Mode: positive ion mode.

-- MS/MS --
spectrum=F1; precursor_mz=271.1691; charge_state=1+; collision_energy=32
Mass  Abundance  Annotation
67.0544  40  C5H7+
79.0545  37  C6H7+
81.0699  100  C6H9+
84.9601  58
91.0542  33  C7H7+
93.0703  33  C7H9+
95.0868  37
105.0703  67  C8H9+
117.0694  50  C9H9+
119.0864  45  C9H11+
129.0704  73  C10H9+
131.0859  59  C10H11+
141.0704  38  C11H9+
143.0866  55  C11H11+
145.0648  41  C10H9O+
145.1024  61
147.0808  60  C10H11O+
155.0868  78
157.1016  55  C12H13+
159.0817  44
159.1175  82  C12H15+
169.1025  79
171.1184  42
173.0972  66  C12H13O+
173.1315  42
183.1175  43  C14H15+
197.1343  38
201.0902  33  C13H13O2+
201.1279  64  C14H17O+
203.1435  36  C14H19O+
211.1500  48
225.1660  41
243.1740  36  C17H23O+
253.1961  47
256.0836  47
257.1069  34
Tentative composition C18H23O2+. Eluted at 11.9 min.

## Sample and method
Source: Homo sapiens
Instrument: Thermo Q Exactive HF-X Orbitrap
Birth outcome: Not-live birth
Material: seminal plasma
Clinical group: low semen quality
Run details: chromatography: Reversed phase; Acquity UPLC HSS T3 C18 (100 x 2.1mm, 1.8um)
Title: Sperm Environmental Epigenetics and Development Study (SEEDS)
